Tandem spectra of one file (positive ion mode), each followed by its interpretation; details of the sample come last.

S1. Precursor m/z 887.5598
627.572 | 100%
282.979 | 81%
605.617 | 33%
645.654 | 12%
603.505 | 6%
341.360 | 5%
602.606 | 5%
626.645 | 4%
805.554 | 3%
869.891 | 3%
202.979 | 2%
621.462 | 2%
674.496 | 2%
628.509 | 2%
Tentative composition C47H84O13P+. This scan alone may not settle the call. Eluted at 5208 s.

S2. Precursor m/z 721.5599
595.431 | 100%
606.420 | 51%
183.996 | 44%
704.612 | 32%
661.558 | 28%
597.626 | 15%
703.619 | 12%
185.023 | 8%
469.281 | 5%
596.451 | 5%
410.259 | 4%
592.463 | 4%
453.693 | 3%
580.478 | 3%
Tentative composition C42H78N2O5P+. This scan alone may not settle the call. Eluted at 5166 s.

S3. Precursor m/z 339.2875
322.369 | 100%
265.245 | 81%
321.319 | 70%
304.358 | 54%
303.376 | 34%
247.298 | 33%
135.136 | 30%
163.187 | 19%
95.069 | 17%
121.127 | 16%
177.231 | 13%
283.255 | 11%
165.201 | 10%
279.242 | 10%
Composition C21H39O3+; not identified further. This scan alone may not settle the call. Some main peaks are unassigned, so the spectrum may be mixed. Eluted at 5106 s.

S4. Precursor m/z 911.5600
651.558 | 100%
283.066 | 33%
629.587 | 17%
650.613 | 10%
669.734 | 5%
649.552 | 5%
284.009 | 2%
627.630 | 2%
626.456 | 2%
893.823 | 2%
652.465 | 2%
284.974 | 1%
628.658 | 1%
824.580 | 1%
Tentatively the lipid PI 40:6 (C49H83O13P, [M+H]+). This scan alone may not settle the call. Eluted at 5137 s.

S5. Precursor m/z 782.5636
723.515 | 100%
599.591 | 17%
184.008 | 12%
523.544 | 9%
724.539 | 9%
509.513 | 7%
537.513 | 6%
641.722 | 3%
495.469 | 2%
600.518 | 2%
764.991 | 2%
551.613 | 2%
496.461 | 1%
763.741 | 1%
Tentatively the lipid PC 34:1 (C42H82NO8P, [M+Na]+). This scan alone may not settle the call. Eluted at 5159 s.
Peak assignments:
523.544 C35H71O2+

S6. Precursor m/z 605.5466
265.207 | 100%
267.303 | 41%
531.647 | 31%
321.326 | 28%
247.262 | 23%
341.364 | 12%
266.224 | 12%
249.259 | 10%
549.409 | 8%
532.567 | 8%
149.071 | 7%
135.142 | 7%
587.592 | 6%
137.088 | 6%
Composition C39H73O4+; not identified further. This scan alone may not settle the call. Eluted at 5120 s.

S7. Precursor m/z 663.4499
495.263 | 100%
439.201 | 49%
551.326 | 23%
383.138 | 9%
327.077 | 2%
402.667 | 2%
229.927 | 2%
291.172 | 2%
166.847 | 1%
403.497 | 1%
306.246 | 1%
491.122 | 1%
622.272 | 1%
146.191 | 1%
[M+H]+ of C42H63O4P; probably Tris(2,4-di-tert-butylphenyl)phosphate, CC(C)(C)c1ccc(OP(=O)(Oc2ccc(C(C)(C)C)cc2C(C)(C)C)Oc2ccc(C(C)(C)C)cc2C(C)(C)C)c(C(C)(C)C)c1 or a near isomer. Class: Organic phosphoric acids and derivatives. Eluted at 5241 s.
Candidates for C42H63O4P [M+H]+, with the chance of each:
Tris(2,4-di-tert-butylphenyl)phosphate, CC(C)(C)c1ccc(OP(=O)(Oc2ccc(C(C)(C)C)cc2C(C)(C)C)Oc2ccc(C(C)(C)C)cc2C(C)(C)C)c(C(C)(C)C)c1: 43%
tris(3,5-ditert-butylphenyl) phosphate, CC(C)(C)c1cc(OP(=O)(Oc2cc(C(C)(C)C)cc(C(C)(C)C)c2)Oc2cc(C(C)(C)C)cc(C(C)(C)C)c2)cc(C(C)(C)C)c1: 3%
other: 54%
Peak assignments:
383.138 C22H24O4P+
439.201 C26H32O4P+
495.263 C30H40O4P+
551.326 C34H48O4P+

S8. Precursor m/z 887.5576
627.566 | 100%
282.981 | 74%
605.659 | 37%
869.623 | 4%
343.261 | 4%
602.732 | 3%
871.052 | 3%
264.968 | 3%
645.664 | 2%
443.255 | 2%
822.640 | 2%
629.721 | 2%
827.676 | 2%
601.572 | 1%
Tentative composition C47H84O13P+. This scan alone may not settle the call. Eluted at 5274 s.

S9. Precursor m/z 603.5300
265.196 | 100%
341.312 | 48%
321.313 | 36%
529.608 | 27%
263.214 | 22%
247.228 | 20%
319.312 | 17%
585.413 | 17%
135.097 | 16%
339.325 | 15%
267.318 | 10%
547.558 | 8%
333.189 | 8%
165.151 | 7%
Composition C39H71O4+; not identified further. This scan alone may not settle the call. Eluted at 5244 s.

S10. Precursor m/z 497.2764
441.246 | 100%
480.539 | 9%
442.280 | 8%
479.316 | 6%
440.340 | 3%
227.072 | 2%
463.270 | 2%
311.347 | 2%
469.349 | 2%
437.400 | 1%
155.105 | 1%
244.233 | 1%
Composition C28H43NaO4P+; not identified further. This ion alone may not settle the call. Some main peaks are unassigned, so the spectrum may be mixed. Eluted at 5095 s.

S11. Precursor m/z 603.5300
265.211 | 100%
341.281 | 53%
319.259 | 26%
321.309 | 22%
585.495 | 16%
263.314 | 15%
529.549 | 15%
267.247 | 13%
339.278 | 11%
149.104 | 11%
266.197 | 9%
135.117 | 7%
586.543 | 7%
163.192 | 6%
Tentative composition C39H71O4+. This scan alone may not settle the call. Some main peaks are unassigned, so the spectrum may be mixed. Eluted at 5177 s.

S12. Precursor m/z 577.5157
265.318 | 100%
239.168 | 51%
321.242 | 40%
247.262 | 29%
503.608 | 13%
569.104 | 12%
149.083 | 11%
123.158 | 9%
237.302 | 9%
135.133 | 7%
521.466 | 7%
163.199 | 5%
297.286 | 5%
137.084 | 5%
Tentative composition C37H69O4+. This scan alone may not settle the call. Eluted at 5262 s.

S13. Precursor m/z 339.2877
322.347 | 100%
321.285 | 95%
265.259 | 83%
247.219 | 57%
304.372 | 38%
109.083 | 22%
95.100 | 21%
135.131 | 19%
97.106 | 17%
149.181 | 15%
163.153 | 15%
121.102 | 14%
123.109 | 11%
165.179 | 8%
Composition C21H39O3+; not identified further. This scan alone may not settle the call. Some main peaks are unassigned, so the spectrum may be mixed. Eluted at 5171 s.

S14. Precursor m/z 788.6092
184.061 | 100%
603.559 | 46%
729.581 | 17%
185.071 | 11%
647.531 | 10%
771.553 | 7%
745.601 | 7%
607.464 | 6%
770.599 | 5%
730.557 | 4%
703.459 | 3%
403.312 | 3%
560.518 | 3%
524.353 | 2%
Tentative composition C44H87NO8P+. This scan alone may not settle the call. Eluted at 5234 s.

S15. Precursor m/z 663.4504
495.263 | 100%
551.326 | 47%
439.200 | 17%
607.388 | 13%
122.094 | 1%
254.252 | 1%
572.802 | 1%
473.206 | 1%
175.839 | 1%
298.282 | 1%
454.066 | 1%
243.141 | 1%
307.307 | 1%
[M+H]+ of C42H63O4P; probably Tris(2,4-di-tert-butylphenyl)phosphate, CC(C)(C)c1ccc(OP(=O)(Oc2ccc(C(C)(C)C)cc2C(C)(C)C)Oc2ccc(C(C)(C)C)cc2C(C)(C)C)c(C(C)(C)C)c1 or a near isomer. Class: Organic phosphoric acids and derivatives. Eluted at 5178 s.
Candidates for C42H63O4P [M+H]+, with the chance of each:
Tris(2,4-di-tert-butylphenyl)phosphate, CC(C)(C)c1ccc(OP(=O)(Oc2ccc(C(C)(C)C)cc2C(C)(C)C)Oc2ccc(C(C)(C)C)cc2C(C)(C)C)c(C(C)(C)C)c1: 43%
tris(3,5-ditert-butylphenyl) phosphate, CC(C)(C)c1cc(OP(=O)(Oc2cc(C(C)(C)C)cc(C(C)(C)C)c2)Oc2cc(C(C)(C)C)cc(C(C)(C)C)c2)cc(C(C)(C)C)c1: 4%
other: 53%
Peak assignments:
439.200 C26H32O4P+
495.263 C30H40O4P+
551.326 C34H48O4P+
607.388 C38H56O4P+

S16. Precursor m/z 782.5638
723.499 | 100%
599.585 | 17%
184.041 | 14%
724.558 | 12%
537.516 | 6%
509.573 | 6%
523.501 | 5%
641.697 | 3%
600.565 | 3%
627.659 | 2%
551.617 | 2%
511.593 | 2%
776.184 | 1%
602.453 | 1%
Tentative composition C44H81NO8P+. This scan alone may not settle the call. Eluted at 5268 s.

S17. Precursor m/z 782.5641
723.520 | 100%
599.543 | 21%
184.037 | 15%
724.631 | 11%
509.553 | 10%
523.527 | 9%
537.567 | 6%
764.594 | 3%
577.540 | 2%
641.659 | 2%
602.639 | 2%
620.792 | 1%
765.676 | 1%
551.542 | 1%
Tentative composition C44H81NO8P+. This scan alone may not settle the call. Eluted at 5094 s.

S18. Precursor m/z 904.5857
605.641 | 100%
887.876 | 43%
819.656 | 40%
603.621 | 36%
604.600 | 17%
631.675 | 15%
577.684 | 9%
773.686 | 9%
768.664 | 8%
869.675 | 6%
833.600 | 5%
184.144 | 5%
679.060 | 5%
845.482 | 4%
Tentative composition C47H87NO13P+. Eluted at 5260 s.

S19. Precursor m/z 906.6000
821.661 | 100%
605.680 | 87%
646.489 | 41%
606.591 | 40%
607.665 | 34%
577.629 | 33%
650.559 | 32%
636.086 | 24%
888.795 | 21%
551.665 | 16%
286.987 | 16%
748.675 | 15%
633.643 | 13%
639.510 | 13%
Tentative composition C47H89NO13P+. This ion alone may not settle the call. Eluted at 5083 s.

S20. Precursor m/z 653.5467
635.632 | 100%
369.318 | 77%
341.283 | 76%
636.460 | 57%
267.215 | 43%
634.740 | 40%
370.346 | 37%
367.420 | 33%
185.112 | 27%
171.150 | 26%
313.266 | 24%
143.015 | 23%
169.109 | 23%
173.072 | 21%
Tentative composition C43H73O4+. Some main peaks are unassigned, so the spectrum may be mixed. Eluted at 5182 s.

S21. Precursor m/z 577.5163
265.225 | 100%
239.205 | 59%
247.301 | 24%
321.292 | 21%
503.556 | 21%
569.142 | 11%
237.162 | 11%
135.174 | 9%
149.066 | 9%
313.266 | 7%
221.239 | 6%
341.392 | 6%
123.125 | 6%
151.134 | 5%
Composition C37H69O4+; not identified further. This scan alone may not settle the call. Some main peaks are unassigned, so the spectrum may be mixed. Eluted at 5109 s.

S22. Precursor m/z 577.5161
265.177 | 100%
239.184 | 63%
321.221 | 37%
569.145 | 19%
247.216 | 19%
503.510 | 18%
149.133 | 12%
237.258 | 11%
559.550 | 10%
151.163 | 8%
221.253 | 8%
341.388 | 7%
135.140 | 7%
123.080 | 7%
Tentative composition C37H69O4+. Eluted at 5174 s.

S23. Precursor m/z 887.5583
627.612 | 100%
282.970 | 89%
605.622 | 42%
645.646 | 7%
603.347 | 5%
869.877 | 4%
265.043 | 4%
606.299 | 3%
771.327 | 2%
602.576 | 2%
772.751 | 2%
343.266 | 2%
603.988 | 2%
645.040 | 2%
Tentative composition C47H84O13P+. This scan alone may not settle the call. Eluted at 5143 s.
Peak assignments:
603.347 C27H56O12P+
605.622 C41H81O2+

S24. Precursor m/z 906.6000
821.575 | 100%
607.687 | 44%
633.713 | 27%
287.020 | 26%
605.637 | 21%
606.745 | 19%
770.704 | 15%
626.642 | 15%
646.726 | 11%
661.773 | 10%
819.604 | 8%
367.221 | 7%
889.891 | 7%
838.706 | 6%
Tentative composition C47H89NO13P+. This ion alone may not settle the call. Eluted at 5277 s.

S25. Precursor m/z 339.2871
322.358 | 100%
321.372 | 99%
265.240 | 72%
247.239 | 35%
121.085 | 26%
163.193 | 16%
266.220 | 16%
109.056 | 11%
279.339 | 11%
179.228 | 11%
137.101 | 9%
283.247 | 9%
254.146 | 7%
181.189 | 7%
Composition C21H39O3+; not identified further. This scan alone may not settle the call. Some main peaks are unassigned, so the spectrum may be mixed. Eluted at 5236 s.

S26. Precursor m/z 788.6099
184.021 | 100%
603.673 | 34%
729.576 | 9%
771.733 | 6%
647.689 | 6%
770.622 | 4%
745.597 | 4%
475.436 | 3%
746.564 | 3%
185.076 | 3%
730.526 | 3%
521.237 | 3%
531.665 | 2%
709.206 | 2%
Tentative composition C44H87NO8P+. This scan alone may not settle the call. Eluted at 5105 s.

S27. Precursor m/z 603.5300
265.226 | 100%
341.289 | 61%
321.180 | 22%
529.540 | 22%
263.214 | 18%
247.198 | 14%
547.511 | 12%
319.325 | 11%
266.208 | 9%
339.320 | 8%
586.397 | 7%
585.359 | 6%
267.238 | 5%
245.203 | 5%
Tentative composition C39H71O4+. This scan alone may not settle the call. Some main peaks are unassigned, so the spectrum may be mixed. Eluted at 5114 s.

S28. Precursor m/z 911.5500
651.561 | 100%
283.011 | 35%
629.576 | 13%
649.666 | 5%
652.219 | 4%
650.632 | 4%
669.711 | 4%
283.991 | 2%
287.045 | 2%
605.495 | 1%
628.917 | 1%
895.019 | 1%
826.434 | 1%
Tentatively the lipid PI 38:4 (C47H83O13P, [M+Na]+). What was isolated is the M+2 isotope of that ion. Eluted at 5279 s.

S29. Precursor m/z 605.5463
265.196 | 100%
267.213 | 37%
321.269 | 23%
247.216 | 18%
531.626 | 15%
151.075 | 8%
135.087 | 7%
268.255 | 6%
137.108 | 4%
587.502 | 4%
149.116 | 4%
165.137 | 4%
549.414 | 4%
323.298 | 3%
Tentative composition C39H73O4+. This scan alone may not settle the call. Eluted at 5185 s.

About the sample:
Source: Homo sapiens
Instrument: LTQ Orbitrap Velos
Preparation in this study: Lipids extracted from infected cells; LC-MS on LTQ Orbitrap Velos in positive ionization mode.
Material: cells
Dose: MOI 5
Time: 12 h post-infection
Treatment: icSARS-CoV infection
Method: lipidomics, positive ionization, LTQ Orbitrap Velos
Strain: 2B4
Project: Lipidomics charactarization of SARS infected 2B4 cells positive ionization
